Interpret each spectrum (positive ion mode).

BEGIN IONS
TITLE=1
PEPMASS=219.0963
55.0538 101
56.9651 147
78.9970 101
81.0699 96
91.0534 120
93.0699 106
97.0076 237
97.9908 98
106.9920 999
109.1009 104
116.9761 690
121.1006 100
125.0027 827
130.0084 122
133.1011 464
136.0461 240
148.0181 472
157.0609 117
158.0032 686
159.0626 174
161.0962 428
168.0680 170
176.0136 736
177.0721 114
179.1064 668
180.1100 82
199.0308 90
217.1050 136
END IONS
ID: Ion formula probably C11H16NaO3+. This ion alone may not settle the call. Much of the strong signal is not assigned to this ion. RT 5.6 min.

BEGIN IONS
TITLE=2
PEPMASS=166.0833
103.0537 143 C8H7+
107.0487 43 C7H7O+
120.0804 999 C8H10N+
121.0838 108
END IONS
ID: Likely formula C9H11NO2 ([M+H]+, ion C9H12NO2+). Estimated probability 0.87. RT 1.3 min.
Possible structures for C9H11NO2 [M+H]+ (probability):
  0.29 Phenylalanine, NC(Cc1ccccc1)C(=O)O
  0.71 not listed

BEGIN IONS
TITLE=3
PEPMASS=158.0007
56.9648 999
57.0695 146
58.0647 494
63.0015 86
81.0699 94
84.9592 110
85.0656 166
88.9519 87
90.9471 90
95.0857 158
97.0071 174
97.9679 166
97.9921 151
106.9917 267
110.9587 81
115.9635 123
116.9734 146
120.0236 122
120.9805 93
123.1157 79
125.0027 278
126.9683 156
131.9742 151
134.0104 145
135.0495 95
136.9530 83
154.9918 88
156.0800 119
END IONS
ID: Probably not a sample metabolite as such: calcium adduct ion, CaC6H7ONa+. Estimated probability 0.58. RT 4.6 min.

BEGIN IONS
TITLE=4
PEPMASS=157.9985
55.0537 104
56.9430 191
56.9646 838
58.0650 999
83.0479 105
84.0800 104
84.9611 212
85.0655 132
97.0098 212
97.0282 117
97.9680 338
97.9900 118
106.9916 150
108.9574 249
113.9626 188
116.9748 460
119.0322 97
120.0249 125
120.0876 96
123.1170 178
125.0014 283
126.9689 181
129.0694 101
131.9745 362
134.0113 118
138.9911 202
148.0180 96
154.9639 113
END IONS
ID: Probably not a sample metabolite as such: calcium adduct ion, CaC4H5N3Na+. Estimated probability 0.57. RT 2.6 min.

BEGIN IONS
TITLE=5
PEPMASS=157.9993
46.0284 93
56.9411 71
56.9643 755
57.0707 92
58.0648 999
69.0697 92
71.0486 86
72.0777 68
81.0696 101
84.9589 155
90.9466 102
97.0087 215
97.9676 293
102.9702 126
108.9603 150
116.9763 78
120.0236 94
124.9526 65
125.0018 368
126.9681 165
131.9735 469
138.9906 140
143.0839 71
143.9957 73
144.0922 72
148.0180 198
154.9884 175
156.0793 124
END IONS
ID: Probably not a sample metabolite as such: calcium adduct ion, CaC4H5N3Na+. Estimated probability 0.57. RT 3.9 min.

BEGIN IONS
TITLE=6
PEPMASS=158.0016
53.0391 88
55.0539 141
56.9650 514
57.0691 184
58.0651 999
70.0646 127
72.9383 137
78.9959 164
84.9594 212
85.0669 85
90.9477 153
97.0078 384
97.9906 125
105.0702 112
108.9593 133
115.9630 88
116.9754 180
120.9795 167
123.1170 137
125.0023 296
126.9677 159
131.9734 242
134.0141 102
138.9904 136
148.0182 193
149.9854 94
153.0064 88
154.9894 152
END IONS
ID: Probably not a sample metabolite as such: calcium adduct ion, CaC6H7ONa+. Estimated probability 0.58. RT 4.2 min.

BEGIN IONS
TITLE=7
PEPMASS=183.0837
45.0332 58 C2H5O+
55.0173 52 C3H3O+
55.0540 127 C4H7+
57.0333 220 C3H5O+
61.0281 176 C2H5O2+
69.0331 999 C4H5O+
70.0366 57
71.0490 56 C4H7O+
73.0280 58 C3H5O2+
81.0335 43 C5H5O+
83.0492 297 C5H7O+
85.0283 310 C4H5O2+
87.0439 79 C4H7O2+
99.0437 77 C5H7O2+
111.0442 64 C6H7O2+
138.0546 51
END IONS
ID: Tentatively Mannitol, OCC(O)C(O)C(O)C(O)CO or a related isomer (C6H14O6, [M+H]+). Class: Organooxygen compounds. Estimated probability 0.57. RT 0.9 min.
Possible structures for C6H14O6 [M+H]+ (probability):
  0.57 Mannitol, OCC(O)C(O)C(O)C(O)CO
  0.06 3-[(1S)-1,2-dihydroxyethoxy]butane-1,2,4-triol, OCC(O)OC(CO)C(O)CO
  0.05 hexane-1,1,2,4,5,6-hexol, OCC(O)C(O)CC(O)C(O)O
  0.05 2-(hydroxymethyl)pentane-1,2,3,4,5-pentol, OCC(O)C(O)C(O)(CO)CO
  0.03 OCC(O)C(O)C(O)CC(O)O (in silico)
  0.24 not listed

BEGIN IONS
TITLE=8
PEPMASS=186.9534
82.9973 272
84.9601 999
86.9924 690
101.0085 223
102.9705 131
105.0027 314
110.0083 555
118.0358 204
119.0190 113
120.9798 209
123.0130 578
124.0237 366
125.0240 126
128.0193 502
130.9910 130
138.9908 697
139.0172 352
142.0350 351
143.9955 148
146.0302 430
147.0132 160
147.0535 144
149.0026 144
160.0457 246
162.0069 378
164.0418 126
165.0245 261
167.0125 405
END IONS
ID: Probably not a sample metabolite as such: calcium adduct ion, CaC8H3OS+. A better scan would help confirm this. Estimated probability 0.68. RT 0.6 min.

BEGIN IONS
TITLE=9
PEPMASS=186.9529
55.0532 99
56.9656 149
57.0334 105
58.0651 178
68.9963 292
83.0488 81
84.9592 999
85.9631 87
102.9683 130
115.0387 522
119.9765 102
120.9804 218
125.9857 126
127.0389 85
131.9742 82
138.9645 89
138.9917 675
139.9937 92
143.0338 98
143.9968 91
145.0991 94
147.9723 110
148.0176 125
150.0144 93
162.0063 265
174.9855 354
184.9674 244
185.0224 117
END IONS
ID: Probably not a sample metabolite as such: calcium adduct ion, CaC8H3OS+. A better scan would help confirm this. Estimated probability 0.65. RT 3.0 min.

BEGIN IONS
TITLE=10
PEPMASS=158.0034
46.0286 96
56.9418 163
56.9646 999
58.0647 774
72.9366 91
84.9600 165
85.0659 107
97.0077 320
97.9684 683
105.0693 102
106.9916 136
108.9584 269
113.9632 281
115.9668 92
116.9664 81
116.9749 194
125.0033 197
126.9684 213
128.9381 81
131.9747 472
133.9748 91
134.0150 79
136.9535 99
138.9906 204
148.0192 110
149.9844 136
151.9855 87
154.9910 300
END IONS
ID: Probably not a sample metabolite as such: iron adduct ion, FeC5H10O2+. Estimated probability 0.92. RT 0.1 min.

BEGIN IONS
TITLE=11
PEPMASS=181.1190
55.0547 68 C4H7+
56.9417 65
56.9645 337
57.0696 346 C4H9+
61.0282 79 C2H5O2+
67.0540 56 C5H7+
69.0331 190 C4H5O+
69.0695 80 C5H9+
79.0540 203 C6H7+
81.0336 94 C5H5O+
81.0694 135 C6H9+
83.0491 999 C5H7O+
83.0847 107 C6H11+
95.0489 276 C6H7O+
97.0646 433 C6H9O+
97.9689 288
97.9911 78
98.9832 74
107.0852 73 C8H11+
108.9592 130
113.9636 121
121.1007 72
125.0596 621 C7H9O2+
131.9743 246
145.1012 71 C11H13+
154.9907 117
163.1118 299 C11H15O+
181.1205 85 C11H17O2+ (precursor)
END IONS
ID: Likely formula C11H16O2 ([M+H]+, ion C11H17O2+). Estimated probability 0.74. RT 5.3 min.

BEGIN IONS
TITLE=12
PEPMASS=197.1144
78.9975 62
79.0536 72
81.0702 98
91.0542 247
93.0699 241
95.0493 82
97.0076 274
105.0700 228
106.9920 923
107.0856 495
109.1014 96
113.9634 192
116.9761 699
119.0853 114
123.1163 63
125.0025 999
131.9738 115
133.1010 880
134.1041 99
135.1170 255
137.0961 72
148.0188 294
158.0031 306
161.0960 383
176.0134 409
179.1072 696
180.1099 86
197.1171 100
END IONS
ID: Likely formula C11H16O3 ([M+H]+, ion C11H17O3+). Much of the strong signal is not assigned to this ion. RT 5.5 min.

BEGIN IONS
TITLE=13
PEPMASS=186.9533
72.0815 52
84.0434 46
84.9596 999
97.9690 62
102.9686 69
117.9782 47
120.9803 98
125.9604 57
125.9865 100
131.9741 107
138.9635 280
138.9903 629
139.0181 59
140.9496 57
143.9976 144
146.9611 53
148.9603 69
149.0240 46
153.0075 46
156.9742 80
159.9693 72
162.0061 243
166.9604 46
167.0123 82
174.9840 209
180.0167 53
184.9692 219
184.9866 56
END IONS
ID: Probably not a sample metabolite as such: calcium adduct ion, CaC8H3OS+. Estimated probability 0.72. RT 0.1 min.

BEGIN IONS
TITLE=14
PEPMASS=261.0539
58.0644 65
69.0326 85 C4H5O+
71.0480 49
80.9478 999
81.0697 46 C6H9+
85.0287 311 C4H5O2+
86.0971 49
88.1120 82
133.1004 98
139.0369 89 C5H8NaO3+
145.0502 53 C6H9O4+
147.1168 70
169.0126 61 C7H5O5+
174.9974 69
175.0453 98
176.9899 46
203.1779 62
205.0677 652 C6H14NaO6+
206.0718 63
223.0656 104
229.0323 146 C7H10NaO7+
241.0331 74
241.0442 52
243.0292 63
243.0463 65
259.0422 54
259.1657 88
261.0573 633 C8H14NaO8+ (precursor)
END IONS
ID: Ion formula probably C8H14NaO8+. A better scan would help confirm this. Estimated probability 0.70. RT 1.1 min.
Possible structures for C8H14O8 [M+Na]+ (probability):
  0.17 COC1(C(=O)O)OC(CO)C(O)C(O)C1O
  0.04 3-Deoxy-manno-oct-2-ulosonic acid, O=C(O)C1(O)CC(O)C(O)C(C(O)CO)O1
  0.79 not listed

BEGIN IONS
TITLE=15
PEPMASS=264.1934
58.0650 999 C3H8N+
95.0854 59 C7H11+
107.0847 41 C8H11+
129.0178 41
166.9590 76
184.9693 132
202.9815 41
203.1783 48
207.9846 62
262.2164 126
END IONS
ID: Ion formula probably C16H26NO2+. Estimated probability 0.84. RT 5.4 min.

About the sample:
Species: Taonia atomaria
Mass spectrometer: LCMS q-TOF
Extract: methanol surface dip (5 s)
Material: thallus surface
Data set: Taonia atomaria intrathallE project LCMS pos
Accession: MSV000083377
